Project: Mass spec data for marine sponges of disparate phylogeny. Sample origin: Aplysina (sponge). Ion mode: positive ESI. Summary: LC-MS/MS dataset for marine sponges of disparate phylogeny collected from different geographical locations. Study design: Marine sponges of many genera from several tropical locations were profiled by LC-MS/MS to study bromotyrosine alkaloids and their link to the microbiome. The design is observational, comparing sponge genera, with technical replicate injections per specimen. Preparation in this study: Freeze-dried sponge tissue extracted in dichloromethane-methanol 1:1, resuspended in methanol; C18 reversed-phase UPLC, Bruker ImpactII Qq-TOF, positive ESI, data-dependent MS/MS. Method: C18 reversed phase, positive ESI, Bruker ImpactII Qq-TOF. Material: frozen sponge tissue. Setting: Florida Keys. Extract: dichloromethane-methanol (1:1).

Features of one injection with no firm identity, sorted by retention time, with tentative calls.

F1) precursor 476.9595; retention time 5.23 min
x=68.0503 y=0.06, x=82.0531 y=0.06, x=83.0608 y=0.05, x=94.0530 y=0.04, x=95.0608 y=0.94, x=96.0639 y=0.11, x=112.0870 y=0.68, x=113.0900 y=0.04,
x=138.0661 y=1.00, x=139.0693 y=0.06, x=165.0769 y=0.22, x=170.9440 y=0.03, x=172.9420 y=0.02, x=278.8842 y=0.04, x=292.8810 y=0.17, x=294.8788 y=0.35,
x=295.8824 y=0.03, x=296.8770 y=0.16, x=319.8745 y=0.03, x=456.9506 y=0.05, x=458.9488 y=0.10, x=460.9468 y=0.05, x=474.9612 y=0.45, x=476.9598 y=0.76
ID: By mass alone: 138.0661 C6H8N3O+, 112.0870 C5H10N3+, 95.0608 C5H7N2+.

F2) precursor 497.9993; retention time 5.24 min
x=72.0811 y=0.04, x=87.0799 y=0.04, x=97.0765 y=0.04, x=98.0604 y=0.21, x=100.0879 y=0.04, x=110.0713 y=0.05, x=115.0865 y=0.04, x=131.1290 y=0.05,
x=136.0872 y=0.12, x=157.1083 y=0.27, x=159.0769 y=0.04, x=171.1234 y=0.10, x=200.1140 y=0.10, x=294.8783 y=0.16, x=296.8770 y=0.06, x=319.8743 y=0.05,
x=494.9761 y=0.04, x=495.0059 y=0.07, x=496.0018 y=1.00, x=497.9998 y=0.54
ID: By mass alone: 157.1083 C6H13N4O+, 136.0872 C7H10N3+, 131.1290 C5H15N4+, 110.0713 C5H8N3+, 98.0604 C5H8NO+.

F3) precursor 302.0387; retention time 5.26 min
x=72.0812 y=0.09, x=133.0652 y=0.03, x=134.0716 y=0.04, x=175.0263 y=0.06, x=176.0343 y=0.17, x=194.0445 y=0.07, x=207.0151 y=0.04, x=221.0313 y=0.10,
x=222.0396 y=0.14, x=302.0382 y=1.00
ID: By mass alone: 134.0716 C7H8N3+, 72.0812 C4H10N+.

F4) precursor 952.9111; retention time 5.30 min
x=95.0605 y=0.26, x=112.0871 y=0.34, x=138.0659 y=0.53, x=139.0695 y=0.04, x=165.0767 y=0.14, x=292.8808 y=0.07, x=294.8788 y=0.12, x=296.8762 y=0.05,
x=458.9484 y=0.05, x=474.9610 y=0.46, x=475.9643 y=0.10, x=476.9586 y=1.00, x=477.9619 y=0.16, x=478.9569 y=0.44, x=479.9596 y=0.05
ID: The ion at 476.9586 would be the monomer if this is a proton-bound dimer. By mass alone: 138.0659 C6H8N3O+, 112.0871 C5H10N3+, 95.0605 C5H7N2+.

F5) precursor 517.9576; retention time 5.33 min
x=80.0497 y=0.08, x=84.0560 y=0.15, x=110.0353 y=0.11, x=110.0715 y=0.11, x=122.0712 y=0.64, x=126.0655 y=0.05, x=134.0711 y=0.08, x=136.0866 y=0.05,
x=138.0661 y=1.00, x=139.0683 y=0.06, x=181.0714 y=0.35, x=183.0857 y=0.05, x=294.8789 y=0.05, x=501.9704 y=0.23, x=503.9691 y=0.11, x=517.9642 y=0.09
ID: By mass alone: 138.0661 C6H8N3O+, 136.0866 C7H10N3+, 134.0711 C7H8N3+, 122.0712 C6H8N3+, 110.0715 C5H8N3+, 110.0353 C4H4N3O+, 84.0560 C3H6N3+, 80.0497 C5H6N+.

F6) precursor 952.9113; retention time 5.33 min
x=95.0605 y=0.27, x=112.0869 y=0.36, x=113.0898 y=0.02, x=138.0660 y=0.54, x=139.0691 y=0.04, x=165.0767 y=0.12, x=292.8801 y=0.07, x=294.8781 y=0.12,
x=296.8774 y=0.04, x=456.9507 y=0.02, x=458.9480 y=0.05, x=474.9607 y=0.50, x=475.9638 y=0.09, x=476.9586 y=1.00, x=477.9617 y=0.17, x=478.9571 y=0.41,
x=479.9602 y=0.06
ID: The ion at 476.9586 would be the monomer if this is a proton-bound dimer. By mass alone: 138.0660 C6H8N3O+, 112.0869 C5H10N3+, 95.0605 C5H7N2+.

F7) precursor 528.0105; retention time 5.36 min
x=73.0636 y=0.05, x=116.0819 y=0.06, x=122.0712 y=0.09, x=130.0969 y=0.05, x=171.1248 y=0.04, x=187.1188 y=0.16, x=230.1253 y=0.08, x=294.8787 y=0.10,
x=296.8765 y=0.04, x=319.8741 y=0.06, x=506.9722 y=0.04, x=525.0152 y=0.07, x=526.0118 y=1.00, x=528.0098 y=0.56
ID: By mass alone: 122.0712 C6H8N3+, 116.0819 C4H10N3O+.

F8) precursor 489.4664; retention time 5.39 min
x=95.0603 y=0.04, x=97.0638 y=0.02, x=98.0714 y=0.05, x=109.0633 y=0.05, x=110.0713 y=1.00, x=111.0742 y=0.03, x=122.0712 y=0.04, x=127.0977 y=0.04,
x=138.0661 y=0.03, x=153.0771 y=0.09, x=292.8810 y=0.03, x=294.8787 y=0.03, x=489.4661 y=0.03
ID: By mass alone: 153.0771 C6H9N4O+, 110.0713 C5H8N3+, 98.0714 C4H8N3+. Possible markers: 110.0713 (histidine immonium).

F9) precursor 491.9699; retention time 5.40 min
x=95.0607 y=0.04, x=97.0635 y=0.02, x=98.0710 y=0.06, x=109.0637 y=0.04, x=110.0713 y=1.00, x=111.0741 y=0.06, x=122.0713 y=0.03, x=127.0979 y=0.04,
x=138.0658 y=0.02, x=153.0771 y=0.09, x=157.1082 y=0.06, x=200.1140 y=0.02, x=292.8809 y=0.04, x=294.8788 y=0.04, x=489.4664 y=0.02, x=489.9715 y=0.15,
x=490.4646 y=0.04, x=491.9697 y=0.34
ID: By mass alone: 157.1082 C6H13N4O+, 153.0771 C6H9N4O+, 110.0713 C5H8N3+, 98.0710 C4H8N3+. Possible markers: 110.0713 (histidine immonium).

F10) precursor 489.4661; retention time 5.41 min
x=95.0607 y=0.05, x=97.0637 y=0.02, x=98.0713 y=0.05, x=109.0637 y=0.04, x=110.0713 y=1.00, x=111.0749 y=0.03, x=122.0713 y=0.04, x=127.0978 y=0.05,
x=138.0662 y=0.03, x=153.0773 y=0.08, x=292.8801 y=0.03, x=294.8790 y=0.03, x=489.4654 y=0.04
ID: By mass alone: 153.0773 C6H9N4O+, 110.0713 C5H8N3+. Possible markers: 110.0713 (histidine immonium).

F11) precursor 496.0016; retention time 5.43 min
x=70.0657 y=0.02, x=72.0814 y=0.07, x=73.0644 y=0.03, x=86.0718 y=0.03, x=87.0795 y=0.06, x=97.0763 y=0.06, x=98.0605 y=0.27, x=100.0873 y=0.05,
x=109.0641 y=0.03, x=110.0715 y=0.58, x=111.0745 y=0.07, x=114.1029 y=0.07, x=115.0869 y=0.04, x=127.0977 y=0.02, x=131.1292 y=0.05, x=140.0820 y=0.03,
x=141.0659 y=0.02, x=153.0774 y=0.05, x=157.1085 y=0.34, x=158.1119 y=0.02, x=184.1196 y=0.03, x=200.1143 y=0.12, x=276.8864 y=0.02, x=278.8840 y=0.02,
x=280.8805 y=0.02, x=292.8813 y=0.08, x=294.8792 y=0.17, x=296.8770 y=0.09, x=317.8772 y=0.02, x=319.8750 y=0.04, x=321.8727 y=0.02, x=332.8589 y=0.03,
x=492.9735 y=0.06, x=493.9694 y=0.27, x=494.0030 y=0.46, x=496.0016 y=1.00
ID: By mass alone: 157.1085 C6H13N4O+, 153.0774 C6H9N4O+, 131.1292 C5H15N4+, 115.0869 C5H11N2O+, 114.1029 C5H12N3+, 110.0715 C5H8N3+, 100.0873 C4H10N3+, 98.0605 C5H8NO+, 97.0763 C5H9N2+, 73.0644 C4H9O+, 72.0814 C4H10N+. Possible markers: 110.0715 (histidine immonium).

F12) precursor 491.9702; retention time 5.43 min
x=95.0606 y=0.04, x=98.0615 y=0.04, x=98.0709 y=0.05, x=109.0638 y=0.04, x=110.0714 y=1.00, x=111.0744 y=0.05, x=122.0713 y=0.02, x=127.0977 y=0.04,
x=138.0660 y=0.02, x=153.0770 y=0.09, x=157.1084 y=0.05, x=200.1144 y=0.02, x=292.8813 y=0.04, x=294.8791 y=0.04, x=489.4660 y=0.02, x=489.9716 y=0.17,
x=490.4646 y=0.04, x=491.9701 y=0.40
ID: By mass alone: 157.1084 C6H13N4O+, 153.0770 C6H9N4O+, 110.0714 C5H8N3+. Possible markers: 110.0714 (histidine immonium).

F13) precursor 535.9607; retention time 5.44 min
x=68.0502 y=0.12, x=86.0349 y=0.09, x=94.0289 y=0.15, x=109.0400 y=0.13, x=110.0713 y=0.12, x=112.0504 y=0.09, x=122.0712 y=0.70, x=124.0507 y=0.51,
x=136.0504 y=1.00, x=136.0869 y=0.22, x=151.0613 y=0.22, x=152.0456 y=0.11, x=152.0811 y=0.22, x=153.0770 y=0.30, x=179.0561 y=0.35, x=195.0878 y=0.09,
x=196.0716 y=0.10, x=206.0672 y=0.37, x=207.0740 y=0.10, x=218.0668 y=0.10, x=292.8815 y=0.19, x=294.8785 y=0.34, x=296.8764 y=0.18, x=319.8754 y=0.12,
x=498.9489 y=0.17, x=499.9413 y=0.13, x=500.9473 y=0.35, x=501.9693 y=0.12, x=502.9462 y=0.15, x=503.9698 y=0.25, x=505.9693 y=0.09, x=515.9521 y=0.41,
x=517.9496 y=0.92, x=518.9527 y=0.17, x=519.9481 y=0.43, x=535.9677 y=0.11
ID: Precursor loses H2O to 517.9496, 2 H2O to 499.9413. By mass alone: 153.0770 C6H9N4O+, 152.0456 C6H6N3O2+, 151.0613 C6H7N4O+, 136.0869 C7H10N3+, 124.0507 C5H6N3O+, 122.0712 C6H8N3+, 112.0504 C4H6N3O+, 110.0713 C5H8N3+, 109.0400 C5H5N2O+, 94.0289 C5H4NO+.

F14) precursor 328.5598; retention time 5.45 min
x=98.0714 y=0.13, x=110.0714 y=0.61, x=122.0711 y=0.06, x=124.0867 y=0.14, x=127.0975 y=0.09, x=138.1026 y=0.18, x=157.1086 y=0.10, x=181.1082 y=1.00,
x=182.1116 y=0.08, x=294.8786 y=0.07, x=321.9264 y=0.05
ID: By mass alone: 127.0975 C5H11N4+, 124.0867 C6H10N3+, 122.0711 C6H8N3+, 110.0714 C5H8N3+, 98.0714 C4H8N3+. Possible markers: 110.0714 (histidine immonium).

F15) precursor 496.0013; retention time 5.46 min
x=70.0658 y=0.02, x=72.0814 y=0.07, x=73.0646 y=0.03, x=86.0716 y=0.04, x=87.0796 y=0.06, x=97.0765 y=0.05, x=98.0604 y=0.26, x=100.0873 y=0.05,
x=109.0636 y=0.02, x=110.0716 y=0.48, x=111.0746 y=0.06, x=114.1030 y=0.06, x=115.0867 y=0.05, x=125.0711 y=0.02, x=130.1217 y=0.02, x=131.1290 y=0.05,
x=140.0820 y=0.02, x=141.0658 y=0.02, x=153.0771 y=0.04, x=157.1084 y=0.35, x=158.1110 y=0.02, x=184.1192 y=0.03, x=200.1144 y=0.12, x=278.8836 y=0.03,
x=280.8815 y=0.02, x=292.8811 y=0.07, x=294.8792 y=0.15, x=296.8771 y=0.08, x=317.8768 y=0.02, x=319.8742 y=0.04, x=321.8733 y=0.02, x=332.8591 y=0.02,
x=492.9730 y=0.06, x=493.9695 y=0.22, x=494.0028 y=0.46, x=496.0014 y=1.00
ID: By mass alone: 157.1084 C6H13N4O+, 153.0771 C6H9N4O+, 131.1290 C5H15N4+, 115.0867 C5H11N2O+, 114.1030 C5H12N3+, 110.0716 C5H8N3+, 100.0873 C4H10N3+, 98.0604 C5H8NO+, 97.0765 C5H9N2+, 86.0716 C3H8N3+, 73.0646 C4H9O+, 72.0814 C4H10N+. Possible markers: 110.0716 (histidine immonium).

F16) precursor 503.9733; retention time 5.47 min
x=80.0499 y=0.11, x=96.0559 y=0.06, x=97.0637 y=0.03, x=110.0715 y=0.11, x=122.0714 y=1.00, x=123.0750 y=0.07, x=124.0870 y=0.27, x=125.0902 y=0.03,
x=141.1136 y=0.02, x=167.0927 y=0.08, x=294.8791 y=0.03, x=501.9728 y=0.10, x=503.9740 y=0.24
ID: By mass alone: 167.0927 C7H11N4O+, 124.0870 C6H10N3+, 122.0714 C6H8N3+, 110.0715 C5H8N3+, 96.0559 C4H6N3+, 80.0499 C5H6N+.
